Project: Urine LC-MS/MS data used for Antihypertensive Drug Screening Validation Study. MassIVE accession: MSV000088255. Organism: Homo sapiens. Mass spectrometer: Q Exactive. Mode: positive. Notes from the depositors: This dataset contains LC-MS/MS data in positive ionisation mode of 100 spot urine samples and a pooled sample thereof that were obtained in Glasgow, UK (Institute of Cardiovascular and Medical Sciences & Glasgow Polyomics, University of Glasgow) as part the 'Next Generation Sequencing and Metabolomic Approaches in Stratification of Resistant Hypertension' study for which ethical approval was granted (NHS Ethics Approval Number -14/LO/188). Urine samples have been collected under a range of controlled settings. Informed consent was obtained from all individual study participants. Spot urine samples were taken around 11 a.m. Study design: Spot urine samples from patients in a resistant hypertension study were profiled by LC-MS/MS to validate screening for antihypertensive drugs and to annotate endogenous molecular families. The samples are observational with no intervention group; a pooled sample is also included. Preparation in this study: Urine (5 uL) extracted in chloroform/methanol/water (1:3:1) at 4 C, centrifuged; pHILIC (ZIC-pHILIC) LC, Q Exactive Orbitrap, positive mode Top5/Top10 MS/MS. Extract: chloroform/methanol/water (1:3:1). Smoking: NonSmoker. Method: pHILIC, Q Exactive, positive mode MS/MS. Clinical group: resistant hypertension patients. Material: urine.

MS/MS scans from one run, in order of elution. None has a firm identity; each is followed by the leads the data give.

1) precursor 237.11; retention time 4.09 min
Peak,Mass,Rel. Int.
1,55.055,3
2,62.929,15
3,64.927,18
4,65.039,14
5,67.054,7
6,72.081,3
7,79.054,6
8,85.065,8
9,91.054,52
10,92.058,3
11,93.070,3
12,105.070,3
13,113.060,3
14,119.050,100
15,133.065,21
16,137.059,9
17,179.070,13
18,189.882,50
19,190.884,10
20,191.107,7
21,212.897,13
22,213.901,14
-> Fragments with one fitting formula: 85.065 C5H9O+, 79.054 C6H7+, 67.054 C5H7+, 65.039 C5H5+.

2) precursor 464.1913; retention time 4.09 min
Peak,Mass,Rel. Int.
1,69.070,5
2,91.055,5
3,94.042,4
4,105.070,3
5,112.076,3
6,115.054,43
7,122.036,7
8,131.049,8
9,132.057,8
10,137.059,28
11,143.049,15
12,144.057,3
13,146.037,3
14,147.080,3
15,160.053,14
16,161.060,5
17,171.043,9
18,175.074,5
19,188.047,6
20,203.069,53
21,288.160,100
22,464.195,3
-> Fragments with one fitting formula: 115.054 C9H7+, 69.070 C5H9+.

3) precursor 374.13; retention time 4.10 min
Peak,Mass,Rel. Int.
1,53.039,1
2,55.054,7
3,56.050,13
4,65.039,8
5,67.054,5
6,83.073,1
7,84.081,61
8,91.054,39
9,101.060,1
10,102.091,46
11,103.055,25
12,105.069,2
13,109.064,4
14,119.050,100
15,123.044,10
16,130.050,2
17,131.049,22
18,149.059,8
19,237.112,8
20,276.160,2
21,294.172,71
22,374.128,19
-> Fragments with one fitting formula: 123.044 C7H7O2+, 103.055 C8H7+, 102.091 C5H12NO+, 91.054 C7H7+, 84.081 C5H10N+, 67.054 C5H7+, 65.039 C5H5+, 56.050 C3H6N+, 55.054 C4H7+.

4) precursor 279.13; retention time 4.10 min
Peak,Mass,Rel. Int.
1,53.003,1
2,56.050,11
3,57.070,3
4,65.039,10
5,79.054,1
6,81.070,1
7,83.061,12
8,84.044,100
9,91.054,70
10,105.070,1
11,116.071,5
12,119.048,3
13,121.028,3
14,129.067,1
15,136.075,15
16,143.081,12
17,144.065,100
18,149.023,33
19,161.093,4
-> Fragments with one fitting formula: 144.065 C6H10NO3+, 143.081 C6H11N2O2+, 136.075 C8H10NO+, 116.071 C5H10NO2+, 91.054 C7H7+, 84.044 C4H6NO+, 83.061 C4H7N2+, 65.039 C5H5+, 56.050 C3H6N+.

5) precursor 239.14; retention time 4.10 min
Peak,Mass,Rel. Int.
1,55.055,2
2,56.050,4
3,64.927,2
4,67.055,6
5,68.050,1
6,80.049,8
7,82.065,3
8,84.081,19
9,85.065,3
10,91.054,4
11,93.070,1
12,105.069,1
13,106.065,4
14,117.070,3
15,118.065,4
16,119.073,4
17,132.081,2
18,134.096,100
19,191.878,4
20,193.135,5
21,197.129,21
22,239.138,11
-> Fragments with one fitting formula: 134.096 C9H12N+, 84.081 C5H10N+, 80.049 C5H6N+, 67.055 C5H7+.

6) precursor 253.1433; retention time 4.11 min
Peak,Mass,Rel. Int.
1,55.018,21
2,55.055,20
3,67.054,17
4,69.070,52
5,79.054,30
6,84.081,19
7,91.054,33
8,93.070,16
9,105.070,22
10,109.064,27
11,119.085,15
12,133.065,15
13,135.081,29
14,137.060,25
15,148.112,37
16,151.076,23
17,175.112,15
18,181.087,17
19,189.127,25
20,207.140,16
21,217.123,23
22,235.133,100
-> Fragments with one fitting formula: 151.076 C9H11O2+, 148.112 C10H14N+, 119.085 C9H11+, 109.064 C7H9O+, 105.070 C8H9+, 93.070 C7H9+, 91.054 C7H7+, 84.081 C5H10N+, 79.054 C6H7+, 69.070 C5H9+, 67.054 C5H7+, 55.055 C4H7+, 55.018 C3H3O+.

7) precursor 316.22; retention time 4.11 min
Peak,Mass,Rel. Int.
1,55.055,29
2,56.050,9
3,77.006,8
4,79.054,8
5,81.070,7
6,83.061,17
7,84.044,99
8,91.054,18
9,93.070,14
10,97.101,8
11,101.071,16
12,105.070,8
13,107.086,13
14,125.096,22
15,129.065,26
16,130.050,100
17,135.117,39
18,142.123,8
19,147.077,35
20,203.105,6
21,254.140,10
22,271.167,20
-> Fragments with one fitting formula: 107.086 C8H11+, 105.070 C8H9+, 101.071 C4H9N2O+, 97.101 C7H13+, 93.070 C7H9+, 91.054 C7H7+, 84.044 C4H6NO+, 83.061 C4H7N2+, 81.070 C6H9+, 79.054 C6H7+, 56.050 C3H6N+, 55.055 C4H7+.

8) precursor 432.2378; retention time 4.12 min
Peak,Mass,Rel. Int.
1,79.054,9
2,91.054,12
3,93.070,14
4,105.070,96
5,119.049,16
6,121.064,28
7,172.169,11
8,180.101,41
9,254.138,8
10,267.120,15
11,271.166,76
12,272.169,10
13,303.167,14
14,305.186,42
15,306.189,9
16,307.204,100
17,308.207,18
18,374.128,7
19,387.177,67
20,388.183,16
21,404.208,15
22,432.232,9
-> Fragments with one fitting formula: 121.064 C8H9O+, 105.070 C8H9+, 93.070 C7H9+, 91.054 C7H7+, 79.054 C6H7+.

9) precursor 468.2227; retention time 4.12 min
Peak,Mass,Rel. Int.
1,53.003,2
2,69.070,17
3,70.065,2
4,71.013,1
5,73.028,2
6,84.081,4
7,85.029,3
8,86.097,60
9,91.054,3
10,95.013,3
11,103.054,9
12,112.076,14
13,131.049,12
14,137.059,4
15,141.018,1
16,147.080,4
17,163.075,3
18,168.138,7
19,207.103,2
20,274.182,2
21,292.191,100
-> Fragments with one fitting formula: 168.138 C10H18NO+, 112.076 C6H10NO+, 103.054 C8H7+, 86.097 C5H12N+, 69.070 C5H9+.

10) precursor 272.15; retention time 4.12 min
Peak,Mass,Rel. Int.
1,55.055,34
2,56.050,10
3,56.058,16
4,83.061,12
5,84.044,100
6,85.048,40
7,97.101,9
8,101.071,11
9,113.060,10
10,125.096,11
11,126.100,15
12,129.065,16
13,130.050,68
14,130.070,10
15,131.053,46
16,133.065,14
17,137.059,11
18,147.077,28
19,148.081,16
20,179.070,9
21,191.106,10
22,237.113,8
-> Fragments with one fitting formula: 130.050 C5H8NO3+, 125.096 C8H13O+, 113.060 C6H9O2+, 101.071 C4H9N2O+, 97.101 C7H13+, 84.044 C4H6NO+, 83.061 C4H7N2+, 56.050 C3H6N+, 55.055 C4H7+.

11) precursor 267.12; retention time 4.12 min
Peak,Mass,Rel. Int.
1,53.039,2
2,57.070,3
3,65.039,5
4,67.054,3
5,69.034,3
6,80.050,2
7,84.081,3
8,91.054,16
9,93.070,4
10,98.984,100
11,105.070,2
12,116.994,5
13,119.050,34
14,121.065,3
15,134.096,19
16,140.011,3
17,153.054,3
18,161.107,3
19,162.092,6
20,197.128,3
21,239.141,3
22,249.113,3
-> Fragments with one fitting formula: 134.096 C9H12N+, 91.054 C7H7+, 65.039 C5H5+.

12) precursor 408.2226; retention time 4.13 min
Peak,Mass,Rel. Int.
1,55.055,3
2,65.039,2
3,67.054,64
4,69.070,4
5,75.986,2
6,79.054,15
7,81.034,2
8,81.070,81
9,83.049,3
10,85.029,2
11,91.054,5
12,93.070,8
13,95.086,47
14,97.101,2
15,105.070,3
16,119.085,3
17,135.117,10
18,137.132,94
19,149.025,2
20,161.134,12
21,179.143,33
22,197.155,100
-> Fragments with one fitting formula: 137.132 C10H17+, 135.117 C10H15+, 95.086 C7H11+, 93.070 C7H9+, 81.070 C6H9+, 79.054 C6H7+, 67.054 C5H7+.

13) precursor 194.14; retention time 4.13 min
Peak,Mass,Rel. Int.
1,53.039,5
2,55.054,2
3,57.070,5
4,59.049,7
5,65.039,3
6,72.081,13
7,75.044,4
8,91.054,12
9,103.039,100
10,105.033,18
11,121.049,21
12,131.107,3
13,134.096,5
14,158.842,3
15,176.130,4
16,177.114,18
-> Fragments with one fitting formula: 121.049 C4H9O4+, 72.081 C4H10N+, 59.049 C3H7O+.

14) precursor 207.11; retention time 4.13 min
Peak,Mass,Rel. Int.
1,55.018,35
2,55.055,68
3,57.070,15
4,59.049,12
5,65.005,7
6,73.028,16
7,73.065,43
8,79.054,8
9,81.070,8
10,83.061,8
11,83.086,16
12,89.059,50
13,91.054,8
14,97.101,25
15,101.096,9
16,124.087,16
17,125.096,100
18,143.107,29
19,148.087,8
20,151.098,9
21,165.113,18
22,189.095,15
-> Fragments with one fitting formula: 151.098 C7H11N4+, 148.087 C8H10N3+, 125.096 C8H13O+, 101.096 C6H13O+, 97.101 C7H13+, 89.059 C4H9O2+, 83.086 C6H11+, 83.061 C4H7N2+, 81.070 C6H9+, 79.054 C6H7+, 73.065 C4H9O+, 73.028 C3H5O2+, 59.049 C3H7O+, 57.070 C4H9+, 55.055 C4H7+, 55.018 C3H3O+.

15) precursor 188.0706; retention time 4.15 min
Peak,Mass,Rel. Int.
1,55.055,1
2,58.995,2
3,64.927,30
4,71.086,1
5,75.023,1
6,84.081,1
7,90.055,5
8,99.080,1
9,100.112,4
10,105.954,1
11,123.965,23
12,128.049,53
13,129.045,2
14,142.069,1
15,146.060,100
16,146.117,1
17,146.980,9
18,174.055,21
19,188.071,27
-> Fragments with one fitting formula: 128.049 C9H6N+.

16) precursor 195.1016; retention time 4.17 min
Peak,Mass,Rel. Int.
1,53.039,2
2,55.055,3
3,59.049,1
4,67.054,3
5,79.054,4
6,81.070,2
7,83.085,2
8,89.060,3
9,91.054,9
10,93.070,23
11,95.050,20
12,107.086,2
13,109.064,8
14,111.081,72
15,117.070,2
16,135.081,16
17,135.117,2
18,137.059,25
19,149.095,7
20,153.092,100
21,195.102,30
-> Fragments with one fitting formula: 111.081 C7H11O+, 109.064 C7H9O+, 95.050 C6H7O+, 93.070 C7H9+, 91.054 C7H7+.

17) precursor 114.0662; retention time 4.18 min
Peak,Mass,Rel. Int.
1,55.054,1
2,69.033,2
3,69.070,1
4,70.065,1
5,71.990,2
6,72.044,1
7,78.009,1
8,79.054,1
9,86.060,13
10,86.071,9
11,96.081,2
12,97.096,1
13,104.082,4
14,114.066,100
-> Fragments with one fitting formula: 86.071 C3H8N3+, 86.060 C4H8NO+, 72.044 C3H6NO+, 70.065 C4H8N+, 69.070 C5H9+, 69.033 C4H5O+, 55.054 C4H7+.

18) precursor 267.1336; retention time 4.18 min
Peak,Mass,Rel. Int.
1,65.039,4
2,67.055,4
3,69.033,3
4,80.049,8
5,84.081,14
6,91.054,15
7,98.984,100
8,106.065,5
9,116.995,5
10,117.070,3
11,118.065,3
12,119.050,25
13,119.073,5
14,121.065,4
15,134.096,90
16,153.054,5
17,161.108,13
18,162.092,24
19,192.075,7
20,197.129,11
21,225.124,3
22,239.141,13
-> Fragments with one fitting formula: 134.096 C9H12N+, 91.054 C7H7+, 84.081 C5H10N+, 80.049 C5H6N+.

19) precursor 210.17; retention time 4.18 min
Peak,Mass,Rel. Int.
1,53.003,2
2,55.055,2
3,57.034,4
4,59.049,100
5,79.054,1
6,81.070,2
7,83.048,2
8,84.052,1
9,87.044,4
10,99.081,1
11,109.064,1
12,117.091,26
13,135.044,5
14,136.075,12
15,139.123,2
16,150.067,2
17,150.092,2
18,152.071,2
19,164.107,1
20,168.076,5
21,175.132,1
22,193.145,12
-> Unknown.

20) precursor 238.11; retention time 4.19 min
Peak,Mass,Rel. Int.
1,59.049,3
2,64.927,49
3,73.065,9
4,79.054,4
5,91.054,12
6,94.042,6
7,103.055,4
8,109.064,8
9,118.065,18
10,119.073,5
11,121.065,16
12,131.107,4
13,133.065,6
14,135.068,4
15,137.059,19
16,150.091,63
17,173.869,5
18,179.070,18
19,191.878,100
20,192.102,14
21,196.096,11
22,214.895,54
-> Fragments with one fitting formula: 118.065 C8H8N+, 91.054 C7H7+, 73.065 C4H9O+.

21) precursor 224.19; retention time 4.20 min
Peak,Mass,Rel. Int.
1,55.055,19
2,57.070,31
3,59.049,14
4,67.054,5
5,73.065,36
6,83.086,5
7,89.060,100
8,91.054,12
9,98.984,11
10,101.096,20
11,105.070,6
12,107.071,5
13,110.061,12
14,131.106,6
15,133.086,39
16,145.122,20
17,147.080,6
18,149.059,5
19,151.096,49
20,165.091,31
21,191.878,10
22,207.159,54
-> No annotation.

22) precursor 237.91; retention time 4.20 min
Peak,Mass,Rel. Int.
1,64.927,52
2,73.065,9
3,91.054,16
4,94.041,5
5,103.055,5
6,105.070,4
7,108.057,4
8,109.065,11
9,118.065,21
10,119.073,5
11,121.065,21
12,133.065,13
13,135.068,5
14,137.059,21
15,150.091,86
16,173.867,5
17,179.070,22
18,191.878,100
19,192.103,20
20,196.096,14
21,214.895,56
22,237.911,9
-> Reads as inorganic or metal-containing ion. A better scan would help confirm this.
